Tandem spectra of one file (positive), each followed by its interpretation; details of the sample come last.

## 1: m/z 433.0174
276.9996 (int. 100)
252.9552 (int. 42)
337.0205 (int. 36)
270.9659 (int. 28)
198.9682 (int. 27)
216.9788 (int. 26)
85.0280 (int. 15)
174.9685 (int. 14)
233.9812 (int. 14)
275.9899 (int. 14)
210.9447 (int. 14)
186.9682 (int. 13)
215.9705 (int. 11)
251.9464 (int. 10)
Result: Losses from the precursor: C6H10O5 to 270.9659, C6H12O6 to 252.9552. By mass alone: 85.0280 C4H5O2+. RT 439 s.

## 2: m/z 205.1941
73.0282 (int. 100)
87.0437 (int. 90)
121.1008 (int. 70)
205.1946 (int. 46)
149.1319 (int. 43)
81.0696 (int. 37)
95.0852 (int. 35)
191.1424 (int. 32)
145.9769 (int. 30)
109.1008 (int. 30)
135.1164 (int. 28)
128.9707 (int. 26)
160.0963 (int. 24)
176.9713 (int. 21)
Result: The ion is C15H25+. RT 432 s.

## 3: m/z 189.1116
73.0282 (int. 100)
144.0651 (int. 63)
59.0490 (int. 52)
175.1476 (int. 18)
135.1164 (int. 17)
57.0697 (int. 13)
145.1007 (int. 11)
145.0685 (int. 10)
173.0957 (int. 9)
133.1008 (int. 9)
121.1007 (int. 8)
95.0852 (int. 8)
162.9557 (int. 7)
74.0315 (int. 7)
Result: Ion C9H17O4+, likely [M+H]+ of C9H16O4; structure open. RT 453 s.
Fragment ions: 95.0852 = C7H11+ | 73.0282 = C3H5O2+ | 59.0490 = C3H7O+ | 57.0697 = C4H9+

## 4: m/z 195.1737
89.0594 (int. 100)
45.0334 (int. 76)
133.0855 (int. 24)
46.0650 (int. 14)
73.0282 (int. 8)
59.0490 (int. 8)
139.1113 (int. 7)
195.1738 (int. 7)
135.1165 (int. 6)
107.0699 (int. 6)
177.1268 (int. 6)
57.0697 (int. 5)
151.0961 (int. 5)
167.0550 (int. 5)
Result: Ion C13H23O+, likely [M+H]+ of C13H22O; structure open. Some main peaks are unassigned, so the spectrum may be mixed. RT 454 s.

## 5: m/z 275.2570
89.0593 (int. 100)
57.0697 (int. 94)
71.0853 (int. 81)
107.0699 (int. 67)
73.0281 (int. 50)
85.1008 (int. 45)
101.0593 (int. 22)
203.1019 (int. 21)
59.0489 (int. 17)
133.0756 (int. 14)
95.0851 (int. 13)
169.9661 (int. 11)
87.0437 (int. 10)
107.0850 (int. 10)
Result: [M+H]+ of C16H34O3; probably 2-(2-dodecoxyethoxy)ethanol, CCCCCCCCCCCCOCCOCCO or a near isomer. Likely class: Organooxygen compounds. RT 439 s.
Structure candidates for C16H34O3 [M+H]+, most likely first: 2-(2-dodecoxyethoxy)ethanol, CCCCCCCCCCCCOCCOCCO (0.72) | none of these (0.28)
Fragment ions: 107.0850 = C8H11+ | 107.0699 = C4H11O3+ | 101.0593 = C5H9O2+ | 95.0851 = C7H11+ | 87.0437 = C4H7O2+ | 85.1008 = C6H13+ | 73.0281 = C3H5O2+ | 71.0853 = C5H11+ | 59.0489 = C3H7O+ | 57.0697 = C4H9+

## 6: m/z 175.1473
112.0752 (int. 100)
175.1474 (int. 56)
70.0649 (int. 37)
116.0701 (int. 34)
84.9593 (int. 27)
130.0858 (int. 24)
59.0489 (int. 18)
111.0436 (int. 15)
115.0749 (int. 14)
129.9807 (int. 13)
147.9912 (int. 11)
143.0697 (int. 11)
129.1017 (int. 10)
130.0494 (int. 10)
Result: Not annotated. RT 441 s.

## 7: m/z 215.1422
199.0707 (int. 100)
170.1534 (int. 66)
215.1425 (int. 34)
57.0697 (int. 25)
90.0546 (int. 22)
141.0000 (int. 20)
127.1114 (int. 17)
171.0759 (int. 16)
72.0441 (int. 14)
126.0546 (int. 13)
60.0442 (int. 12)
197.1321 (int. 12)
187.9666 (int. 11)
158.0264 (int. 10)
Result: Tentative composition C15H19O+. Some main peaks are unassigned, so the spectrum may be mixed. RT 460 s.

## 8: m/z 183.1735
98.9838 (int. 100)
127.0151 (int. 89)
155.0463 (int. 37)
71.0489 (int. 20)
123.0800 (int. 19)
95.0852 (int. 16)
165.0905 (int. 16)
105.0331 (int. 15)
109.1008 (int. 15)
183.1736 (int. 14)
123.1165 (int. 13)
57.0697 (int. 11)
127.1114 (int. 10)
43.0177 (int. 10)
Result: Ion C12H23O+, likely [M+H]+ of C12H22O; structure open. Some main peaks are unassigned, so the spectrum may be mixed. RT 444 s.

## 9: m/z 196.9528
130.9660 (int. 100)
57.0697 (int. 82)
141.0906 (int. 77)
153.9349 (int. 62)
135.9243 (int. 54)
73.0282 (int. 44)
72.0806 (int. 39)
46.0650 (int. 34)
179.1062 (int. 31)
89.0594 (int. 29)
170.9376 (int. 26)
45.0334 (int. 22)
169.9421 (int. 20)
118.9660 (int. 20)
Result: Losses from the precursor: HCN to 169.9421. RT 440 s.

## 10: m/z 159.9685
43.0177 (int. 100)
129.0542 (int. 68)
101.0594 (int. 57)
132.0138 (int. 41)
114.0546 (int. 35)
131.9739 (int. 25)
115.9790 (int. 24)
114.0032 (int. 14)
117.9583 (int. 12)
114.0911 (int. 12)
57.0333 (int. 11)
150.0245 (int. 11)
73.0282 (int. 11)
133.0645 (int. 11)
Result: Likely iron adduct ion: FeC3H6NO3+. RT 460 s.

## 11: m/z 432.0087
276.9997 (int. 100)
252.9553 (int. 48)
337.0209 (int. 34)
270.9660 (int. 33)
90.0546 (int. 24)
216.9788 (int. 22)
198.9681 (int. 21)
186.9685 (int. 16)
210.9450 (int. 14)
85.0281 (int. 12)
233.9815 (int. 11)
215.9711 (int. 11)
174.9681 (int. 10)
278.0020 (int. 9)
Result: By mass alone: 90.0546 C3H8NO2+, 85.0281 C4H5O2+. RT 434 s.

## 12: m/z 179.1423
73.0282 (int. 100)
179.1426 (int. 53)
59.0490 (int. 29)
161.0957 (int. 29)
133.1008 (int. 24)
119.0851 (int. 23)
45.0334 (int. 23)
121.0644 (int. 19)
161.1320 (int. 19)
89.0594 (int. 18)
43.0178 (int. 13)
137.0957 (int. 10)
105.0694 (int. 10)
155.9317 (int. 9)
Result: Ion C12H19O+, likely [M+H]+ of C12H18O; structure open. RT 450 s.
Fragment ions: 179.1426 = precursor | 161.1320 = C12H17+ | 137.0957 = C9H13O+ | 133.1008 = C10H13+ | 121.0644 = C8H9O+ | 119.0851 = C9H11+ | 105.0694 = C8H9+ | 59.0490 = C3H7O+ | 45.0334 = C2H5O+ | 43.0178 = C2H3O+

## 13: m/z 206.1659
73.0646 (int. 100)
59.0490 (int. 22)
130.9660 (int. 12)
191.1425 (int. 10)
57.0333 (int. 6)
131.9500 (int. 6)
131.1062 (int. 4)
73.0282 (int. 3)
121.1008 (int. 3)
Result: Unknown. RT 457 s.

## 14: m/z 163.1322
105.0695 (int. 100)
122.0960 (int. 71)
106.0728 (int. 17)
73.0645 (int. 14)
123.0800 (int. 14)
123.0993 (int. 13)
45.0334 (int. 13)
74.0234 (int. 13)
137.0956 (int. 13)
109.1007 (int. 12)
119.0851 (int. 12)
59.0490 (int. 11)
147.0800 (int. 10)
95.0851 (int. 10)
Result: Tentative composition C8H19O3+. Some main peaks are unassigned, so the spectrum may be mixed. RT 449 s.

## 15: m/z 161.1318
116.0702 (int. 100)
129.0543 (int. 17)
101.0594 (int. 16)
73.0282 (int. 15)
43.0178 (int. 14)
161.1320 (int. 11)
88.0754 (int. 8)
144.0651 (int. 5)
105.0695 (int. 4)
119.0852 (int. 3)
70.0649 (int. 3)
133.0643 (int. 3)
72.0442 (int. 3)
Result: The ion is C12H17+. This ion alone may not settle the call. Some main peaks are unassigned, so the spectrum may be mixed. RT 443 s.

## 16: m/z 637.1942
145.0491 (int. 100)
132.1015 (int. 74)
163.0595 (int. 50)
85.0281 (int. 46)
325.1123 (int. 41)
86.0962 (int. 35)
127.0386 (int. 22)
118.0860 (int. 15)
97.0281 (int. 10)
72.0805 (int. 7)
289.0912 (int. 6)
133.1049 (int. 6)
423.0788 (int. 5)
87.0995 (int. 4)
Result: By mass alone: 163.0595 C6H11O5+, 145.0491 C6H9O4+, 132.1015 C6H14NO2+, 127.0386 C6H7O3+, 118.0860 C5H12NO2+, 97.0281 C5H5O2+, 86.0962 C5H12N+, 85.0281 C4H5O2+, 72.0805 C4H10N+. Often a marker: 163.0595 (hexose oxonium), 86.0962 (leucine or isoleucine immonium); isomers are possible. Ranked ion formulas (unconfirmed): C31H33N4O9S+ 0.11. RT 453 s.

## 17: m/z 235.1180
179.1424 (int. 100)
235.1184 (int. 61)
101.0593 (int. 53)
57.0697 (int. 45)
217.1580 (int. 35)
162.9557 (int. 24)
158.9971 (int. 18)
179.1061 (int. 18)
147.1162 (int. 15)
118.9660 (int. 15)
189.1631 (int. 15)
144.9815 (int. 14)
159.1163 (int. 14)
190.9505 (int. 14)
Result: By mass alone: 159.1163 C12H15+, 101.0593 C5H9O2+, 57.0697 C4H9+. RT 462 s.

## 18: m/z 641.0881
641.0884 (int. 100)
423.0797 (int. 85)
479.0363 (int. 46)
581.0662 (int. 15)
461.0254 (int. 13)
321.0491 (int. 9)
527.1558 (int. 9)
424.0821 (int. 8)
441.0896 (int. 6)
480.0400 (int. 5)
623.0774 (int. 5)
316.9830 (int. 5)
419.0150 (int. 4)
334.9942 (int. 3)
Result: Losses from the precursor: C2H4O2 to 581.0662, C6H10O5 to 479.0363, C6H12O6 to 461.0254. RT 457 s.

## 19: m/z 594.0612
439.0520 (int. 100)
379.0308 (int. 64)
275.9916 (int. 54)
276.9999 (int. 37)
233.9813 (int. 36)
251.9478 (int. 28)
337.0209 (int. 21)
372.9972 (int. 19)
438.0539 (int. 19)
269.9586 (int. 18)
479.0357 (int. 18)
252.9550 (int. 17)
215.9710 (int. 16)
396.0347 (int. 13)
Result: Unassigned. RT 449 s.

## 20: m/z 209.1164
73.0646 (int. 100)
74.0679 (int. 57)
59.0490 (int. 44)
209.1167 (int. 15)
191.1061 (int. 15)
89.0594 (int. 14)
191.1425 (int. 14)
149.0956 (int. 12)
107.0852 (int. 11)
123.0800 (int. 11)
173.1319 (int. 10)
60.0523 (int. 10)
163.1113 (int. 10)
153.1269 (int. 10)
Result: Ion C12H17O3+, likely [M+H]+ of C12H16O3; structure open. RT 450 s.
Fragment ions: 209.1167 = precursor | 191.1061 = C12H15O2+ | 163.1113 = C11H15O+ | 153.1269 = C10H17O+ | 149.0956 = C10H13O+ | 123.0800 = C8H11O+ | 107.0852 = C8H11+ | 73.0646 = C4H9O+ | 59.0490 = C3H7O+

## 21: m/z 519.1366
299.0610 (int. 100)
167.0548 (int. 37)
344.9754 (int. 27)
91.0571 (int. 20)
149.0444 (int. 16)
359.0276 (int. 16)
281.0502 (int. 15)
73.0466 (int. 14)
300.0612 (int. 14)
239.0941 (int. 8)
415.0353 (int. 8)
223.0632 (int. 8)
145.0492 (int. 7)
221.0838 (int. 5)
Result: By mass alone: 149.0444 C5H9O5+, 145.0492 C6H9O4+. RT 453 s.

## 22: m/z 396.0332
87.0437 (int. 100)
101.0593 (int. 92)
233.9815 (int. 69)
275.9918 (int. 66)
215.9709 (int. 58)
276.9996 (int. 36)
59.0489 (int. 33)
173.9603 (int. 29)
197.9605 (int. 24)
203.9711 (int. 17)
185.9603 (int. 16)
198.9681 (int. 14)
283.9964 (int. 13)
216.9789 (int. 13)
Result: Losses from the precursor: C6H10O5 to 233.9815, C6H12O6 to 215.9709. By mass alone: 101.0593 C5H9O2+, 87.0437 C4H7O2+, 59.0489 C3H7O+. RT 440 s.

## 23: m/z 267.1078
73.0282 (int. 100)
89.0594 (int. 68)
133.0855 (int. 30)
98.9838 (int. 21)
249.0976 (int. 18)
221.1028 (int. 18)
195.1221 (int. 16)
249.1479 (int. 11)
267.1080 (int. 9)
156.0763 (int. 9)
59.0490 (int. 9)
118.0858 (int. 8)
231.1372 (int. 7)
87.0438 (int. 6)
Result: Tentative composition C11H15N4O4+. The call may need more than this one scan. RT 457 s.
Structure candidates for C11H14N4O4 [M+H]+, most likely first: 1-(3-carboxypropyl)-3,7-dimethylxanthine, Cn1cnc2c1c(=O)n(CCCC(=O)O)c(=O)n2C (0.43) | none of these (0.57)
Fragment ions: 267.1080 = precursor | 249.0976 = C11H13N4O3+ | 221.1028 = C10H13N4O2+ | 156.0763 = C6H10N3O2+ | 118.0858 = C5H12NO2+ | 89.0594 = C4H9O2+ | 87.0438 = C4H7O2+ | 73.0282 = C3H5O2+ | 59.0490 = C3H7O+

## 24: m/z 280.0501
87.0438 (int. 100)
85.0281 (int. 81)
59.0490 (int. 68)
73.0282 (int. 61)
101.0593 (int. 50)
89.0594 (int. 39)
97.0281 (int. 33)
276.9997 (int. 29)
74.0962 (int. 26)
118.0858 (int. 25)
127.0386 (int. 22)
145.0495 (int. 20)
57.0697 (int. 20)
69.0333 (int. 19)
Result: By mass alone: 145.0495 C6H9O4+, 127.0386 C6H7O3+, 101.0593 C5H9O2+, 97.0281 C5H5O2+, 89.0594 C4H9O2+, 87.0438 C4H7O2+, 85.0281 C4H5O2+, 74.0962 C4H12N+, 73.0282 C3H5O2+, 69.0333 C4H5O+, 59.0490 C3H7O+, 57.0697 C4H9+. Often a marker: 89.0594 (polyethylene glycol unit); isomers are possible. RT 457 s.

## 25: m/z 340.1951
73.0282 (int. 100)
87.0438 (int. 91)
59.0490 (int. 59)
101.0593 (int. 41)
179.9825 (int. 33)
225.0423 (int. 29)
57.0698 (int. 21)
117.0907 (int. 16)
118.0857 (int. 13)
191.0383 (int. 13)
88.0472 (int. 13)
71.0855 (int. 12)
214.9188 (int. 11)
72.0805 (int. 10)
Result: Ion C14H30NO8+, likely [M+NH4]+ of C14H26O8; structure open. RT 461 s.
Fragment ions: 117.0907 = C6H13O2+ | 101.0593 = C5H9O2+ | 87.0438 = C4H7O2+ | 73.0282 = C3H5O2+ | 71.0855 = C5H11+ | 59.0490 = C3H7O+ | 57.0698 = C4H9+

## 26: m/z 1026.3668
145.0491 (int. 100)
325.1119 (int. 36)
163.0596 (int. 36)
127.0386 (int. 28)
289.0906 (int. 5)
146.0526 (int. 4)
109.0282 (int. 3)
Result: By mass alone: 163.0596 C6H11O5+, 145.0491 C6H9O4+, 127.0386 C6H7O3+. Often a marker: 163.0596 (hexose oxonium); isomers are possible. RT 448 s.

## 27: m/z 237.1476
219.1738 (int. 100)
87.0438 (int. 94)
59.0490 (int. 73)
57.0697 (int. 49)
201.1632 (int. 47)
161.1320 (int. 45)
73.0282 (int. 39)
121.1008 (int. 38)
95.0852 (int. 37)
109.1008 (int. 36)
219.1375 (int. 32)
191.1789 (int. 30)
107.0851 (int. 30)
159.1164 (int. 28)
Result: Ion C14H21O3+, likely [M+H]+ of C14H20O3; structure open. RT 453 s.
Fragment ions: 219.1375 = C14H19O2+ | 161.1320 = C12H17+ | 159.1164 = C12H15+ | 121.1008 = C9H13+ | 109.1008 = C8H13+ | 107.0851 = C8H11+ | 95.0852 = C7H11+ | 87.0438 = C4H7O2+ | 73.0282 = C3H5O2+ | 59.0490 = C3H7O+ | 57.0697 = C4H9+

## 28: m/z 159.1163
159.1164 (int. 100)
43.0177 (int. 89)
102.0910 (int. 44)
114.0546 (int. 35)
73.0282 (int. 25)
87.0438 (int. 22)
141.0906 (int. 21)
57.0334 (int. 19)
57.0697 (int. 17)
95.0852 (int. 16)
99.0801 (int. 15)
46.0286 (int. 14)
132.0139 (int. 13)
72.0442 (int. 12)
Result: The ion is C12H15+. This ion alone may not settle the call. RT 444 s.

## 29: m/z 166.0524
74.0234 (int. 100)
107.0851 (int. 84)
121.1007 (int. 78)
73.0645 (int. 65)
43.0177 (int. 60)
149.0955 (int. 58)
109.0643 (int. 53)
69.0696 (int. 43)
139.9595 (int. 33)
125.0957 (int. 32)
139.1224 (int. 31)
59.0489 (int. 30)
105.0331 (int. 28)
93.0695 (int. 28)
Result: Tentative composition C5H12NO3S+. The call may need more than this one scan. Some main peaks are unassigned, so the spectrum may be mixed. RT 436 s.

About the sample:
Organism or sample type: Archangium primigenium
Mass spectrometer: Orbitrap Fusion
Method: Orbitrap Fusion
Title: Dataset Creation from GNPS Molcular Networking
Keywords: Archangium
